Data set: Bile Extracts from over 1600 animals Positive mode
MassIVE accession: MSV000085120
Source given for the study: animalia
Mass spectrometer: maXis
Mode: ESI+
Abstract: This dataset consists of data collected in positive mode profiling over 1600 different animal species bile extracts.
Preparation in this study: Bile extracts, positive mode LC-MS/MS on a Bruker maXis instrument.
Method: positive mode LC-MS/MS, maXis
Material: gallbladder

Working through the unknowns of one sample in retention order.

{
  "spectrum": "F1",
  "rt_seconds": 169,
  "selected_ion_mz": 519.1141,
  "peak_list": [[184.0050, 158], [194.0432, 299, "C7H9NNaO4+"], [201.0659, 182], [237.0887, 172], [297.0612, 128], [304.0736, 999], [315.0597, 208], [338.0850, 241], [475.1199, 702], [476.1211, 126]]
}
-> Likely formula C20H24N4O9S ([M+Na]+, ion C20H24N4NaO9S+). Likely class: Carboxylic acids and derivatives. This ion alone may not settle the call. Estimated probability 0.74.

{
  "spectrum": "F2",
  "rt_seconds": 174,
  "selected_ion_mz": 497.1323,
  "peak_list": [[130.0514, 999, "C5H8NO3+"], [142.0331, 118, "C6H8NOS+"], [148.0411, 689], [162.0228, 136, "C5H8NO3S+"], [172.0615, 409, "C7H10NO4+"], [179.0495, 187], [189.0325, 169], [229.0638, 177], [247.0771, 346], [275.0700, 332]]
}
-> Likely formula C20H24N4O9S ([M+H]+, ion C20H25N4O9S+). Likely class: Carboxylic acids and derivatives. Estimated probability 0.80.
Chance of each structure for C20H24N4O9S [M+H]+: CC(=O)NC(CCC(=O)NC(CSC(=O)c1ccccc1NC=O)C(=O)NCC(=O)O)C(=O)O (in silico): 10% | other: 90%

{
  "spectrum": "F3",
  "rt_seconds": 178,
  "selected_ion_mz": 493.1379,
  "peak_list": [[130.0521, 424], [153.0656, 154, "C7H9N2O2+"], [172.0608, 185, "C7H10NO4+"], [178.0327, 713, "C9H8NOS+"], [181.0591, 102], [194.0288, 114], [199.0719, 555, "C8H11N2O4+"], [219.0600, 999], [220.0626, 108], [241.0825, 187, "C10H13N2O5+"]]
}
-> Likely formula C21H24N4O8S ([M+H]+, ion C21H25N4O8S+). Likely class: Carboxylic acids and derivatives. Estimated probability 0.85.
Chance of each structure for C21H24N4O8S [M+H]+: CC(=O)NC(CCC(=O)NC(CSc1cc(O)cc2cccnc12)C(=O)NCC(=O)O)C(=O)O (in silico): 20% | other: 80%

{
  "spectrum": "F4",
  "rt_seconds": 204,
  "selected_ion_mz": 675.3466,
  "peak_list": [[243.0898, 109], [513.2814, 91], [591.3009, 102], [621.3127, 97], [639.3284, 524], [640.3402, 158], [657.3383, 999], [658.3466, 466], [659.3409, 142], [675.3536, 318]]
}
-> Precursor loses H2O to 657.3383, 2 H2O to 639.3284. Tentative formulas, best first: C35H51N2O11+, score 0.55. If right, neutral C35H50N2O11, [M+H]+. If C35H51N2O11+: main product ions: 657.3383 C35H49N2O10+, 639.3284 C35H47N2O9+, 513.2814 C25H41N2O9+. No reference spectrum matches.

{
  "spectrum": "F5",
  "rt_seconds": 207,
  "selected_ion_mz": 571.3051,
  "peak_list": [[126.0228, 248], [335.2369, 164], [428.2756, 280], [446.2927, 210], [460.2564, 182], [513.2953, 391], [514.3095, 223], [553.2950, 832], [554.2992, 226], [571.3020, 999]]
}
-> Precursor loses H2O to 553.2950. Formula: undetermined. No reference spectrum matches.

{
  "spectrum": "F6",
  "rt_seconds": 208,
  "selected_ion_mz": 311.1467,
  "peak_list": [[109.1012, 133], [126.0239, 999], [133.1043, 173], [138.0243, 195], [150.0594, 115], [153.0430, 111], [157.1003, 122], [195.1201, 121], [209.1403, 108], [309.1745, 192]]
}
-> Fragments with one fitting formula: 109.1012 C8H13+. Formula: undetermined. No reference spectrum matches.

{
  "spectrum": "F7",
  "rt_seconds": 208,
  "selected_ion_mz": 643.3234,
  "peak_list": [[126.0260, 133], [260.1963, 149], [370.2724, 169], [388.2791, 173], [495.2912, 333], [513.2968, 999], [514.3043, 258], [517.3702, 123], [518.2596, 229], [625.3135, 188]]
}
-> Precursor loses H2O to 625.3135. Formula: undetermined. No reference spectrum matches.

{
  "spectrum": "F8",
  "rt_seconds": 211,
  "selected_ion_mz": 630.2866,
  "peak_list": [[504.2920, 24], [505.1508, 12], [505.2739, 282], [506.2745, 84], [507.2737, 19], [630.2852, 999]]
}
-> Tentative formulas, best first: C40H40NO6+, score 0.16. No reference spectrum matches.

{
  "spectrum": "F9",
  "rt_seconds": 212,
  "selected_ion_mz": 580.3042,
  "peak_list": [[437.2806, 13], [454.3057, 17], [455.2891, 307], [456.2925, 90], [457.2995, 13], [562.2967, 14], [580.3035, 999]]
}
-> Tentative formulas, best first: C30H47NO8P+, score 0.79. If right, neutral C30H46NO8P, [M+H]+. If C30H47NO8P+: assigned ions: 562.2967 C30H45NO7P+, 457.2995 C28H41O5+, 437.2806 C25H42O4P+. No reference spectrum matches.

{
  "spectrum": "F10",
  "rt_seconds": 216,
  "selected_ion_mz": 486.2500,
  "peak_list": [[126.0224, 420, "C2H8NO3S+"], [173.1332, 196, "C13H17+"], [187.1481, 177, "C14H19+"], [197.1343, 470, "C15H17+"], [208.0666, 182], [215.1442, 999, "C15H19O+"], [216.1479, 220], [325.2203, 162], [340.1553, 264], [468.2409, 158, "C24H38NO6S+ (loss of H2O)"]]
}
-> Ion formula probably C24H40NO7S+. Estimated probability 0.54.

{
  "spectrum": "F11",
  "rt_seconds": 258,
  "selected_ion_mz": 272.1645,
  "peak_list": [[142.0664, 379, "C10H8N+"], [143.0751, 227], [144.0797, 68], [156.0828, 70], [212.1438, 85, "C15H18N+ (loss of C2H4O2)"], [240.1390, 999, "C16H18NO+ (loss of CH4O)"], [241.1425, 178], [272.1635, 465, "C17H22NO2+ (precursor)"]]
}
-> Likely formula C17H21NO2 ([M+H]+, ion C17H22NO2+). Estimated probability 0.71.

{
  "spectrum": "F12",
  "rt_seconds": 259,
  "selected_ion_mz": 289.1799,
  "peak_list": [[135.0813, 237, "C9H11O+"], [151.0773, 999], [163.0749, 135, "C10H11O2+"], [173.0973, 153, "C12H13O+"], [175.0805, 197], [177.0929, 284, "C11H13O2+"], [190.0996, 136], [191.1077, 832, "C12H15O2+ (loss of C6H10O)"], [215.1028, 149], [271.1138, 158]]
}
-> Ion formula probably C18H25O3+. This spectrum alone may not be enough to confirm it. Estimated probability 0.57.

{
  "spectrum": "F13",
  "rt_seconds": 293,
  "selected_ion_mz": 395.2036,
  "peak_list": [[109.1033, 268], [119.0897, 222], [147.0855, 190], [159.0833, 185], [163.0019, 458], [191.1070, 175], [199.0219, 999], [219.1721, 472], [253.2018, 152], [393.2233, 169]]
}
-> Ion formula probably C19H32NaO7+. This spectrum alone may not be enough to confirm it.

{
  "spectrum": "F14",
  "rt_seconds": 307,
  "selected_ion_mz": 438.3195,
  "peak_list": [[145.1016, 104, "C11H13+"], [197.1378, 105], [245.1575, 99], [253.1972, 163], [259.1655, 101], [307.2381, 111], [353.2464, 999, "C24H33O2+ (loss of CH11NO3)"], [354.2471, 265], [371.2593, 481, "C24H35O3+ (loss of CH9NO2)"], [372.2574, 97, "C23H34NO3+ (loss of C2H10O2)"]]
}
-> Likely formula C25H40O5 ([M+NH4]+, ion C25H44NO5+). Estimated probability 0.79.
Chance of each structure for C25H40O5 [M+NH4]+: COC(=O)CCC(C)C1CCC2C3C(O)CC4CC(O)CCC4(C)C3CC(=O)C12C: 19% | COC(=O)CCC(C)C1CCC2C3C(O)CC4CC(=O)CCC4(C)C3CC(O)C12C: 12% | COC(=O)CCC(C)C1CCC2C3C(=O)CC4CC(O)CCC4(C)C3CC(O)C12C: 4% | other: 65%

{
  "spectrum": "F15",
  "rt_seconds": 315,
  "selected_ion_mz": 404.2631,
  "peak_list": [[95.0124, 115, "C5H3O2+"], [95.0885, 243], [109.1031, 249], [111.1134, 80], [113.0228, 81, "C5H5O3+"], [123.1197, 213], [137.1307, 176], [141.0201, 999], [159.0329, 92], [193.1962, 109, "C14H25+"]]
}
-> Ion formula probably C20H38NO7+. Estimated probability 0.52.

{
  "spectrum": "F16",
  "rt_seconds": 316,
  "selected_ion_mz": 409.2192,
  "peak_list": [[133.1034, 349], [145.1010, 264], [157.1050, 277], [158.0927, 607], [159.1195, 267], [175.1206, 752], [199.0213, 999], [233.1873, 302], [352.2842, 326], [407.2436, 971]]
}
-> Ion formula probably C20H34NaO7+. This ion alone may not settle the call.

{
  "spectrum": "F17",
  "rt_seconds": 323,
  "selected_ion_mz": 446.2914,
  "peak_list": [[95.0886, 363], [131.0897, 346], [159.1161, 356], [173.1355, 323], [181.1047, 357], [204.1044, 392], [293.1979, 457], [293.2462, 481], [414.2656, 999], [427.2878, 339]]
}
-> Precursor loses CH4O to 414.2656. Tentative formulas, best first: C23H44NO5S+, score 0.29. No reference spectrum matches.

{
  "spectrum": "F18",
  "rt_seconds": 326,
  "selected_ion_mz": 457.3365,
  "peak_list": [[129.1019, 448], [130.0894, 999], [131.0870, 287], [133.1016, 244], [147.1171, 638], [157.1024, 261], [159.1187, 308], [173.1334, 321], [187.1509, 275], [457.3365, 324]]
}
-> Fragments with one fitting formula: 173.1334 C13H17+, 157.1024 C12H13+, 147.1171 C11H15+, 133.1016 C10H13+, 131.0870 C10H11+. Formula: undetermined. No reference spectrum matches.

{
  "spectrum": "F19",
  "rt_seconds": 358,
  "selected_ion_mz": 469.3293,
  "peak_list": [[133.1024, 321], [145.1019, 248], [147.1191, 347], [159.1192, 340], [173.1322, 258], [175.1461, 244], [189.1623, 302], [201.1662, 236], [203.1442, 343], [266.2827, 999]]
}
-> Composition C30H45O4+; not identified further.

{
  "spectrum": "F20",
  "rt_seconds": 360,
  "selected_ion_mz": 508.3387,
  "peak_list": [[104.1094, 119], [154.0278, 480], [184.0748, 999], [210.0514, 761, "C6H13NO5P+"], [228.0627, 238, "C6H15NO6P+"], [304.2987, 573, "C21H38N+"], [305.3018, 151], [322.3098, 612, "C21H40NO+"], [323.3093, 112], [476.3141, 204, "C24H47NO6P+ (loss of CH4O)"]]
}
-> Ion formula probably C25H51NO7P+. Likely class: Glycerophospholipids. Estimated probability 0.56.

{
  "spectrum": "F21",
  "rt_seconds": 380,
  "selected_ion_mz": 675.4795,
  "peak_list": [[349.2329, 999, "C19H34NaO4+"], [350.2358, 186], [351.2475, 184]]
}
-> Ion formula probably C38H68NaO8+. Estimated probability 0.64.

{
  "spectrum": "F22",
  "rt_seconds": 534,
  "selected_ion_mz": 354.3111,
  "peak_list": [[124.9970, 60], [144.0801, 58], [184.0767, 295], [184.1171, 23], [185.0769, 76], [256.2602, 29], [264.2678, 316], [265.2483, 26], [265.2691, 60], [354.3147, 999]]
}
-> Tentative formulas, best first: C20H40N3O2+, score 0.33. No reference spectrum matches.

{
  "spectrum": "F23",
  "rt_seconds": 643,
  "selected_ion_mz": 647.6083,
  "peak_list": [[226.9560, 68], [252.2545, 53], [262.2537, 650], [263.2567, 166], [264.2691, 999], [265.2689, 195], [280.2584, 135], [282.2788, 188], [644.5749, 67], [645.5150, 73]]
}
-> Tentatively the lipid Cer 42:3;O2 (C42H79NO3, [M+H]+). What was isolated is the M+1 isotope of that ion. Estimated probability 0.69.
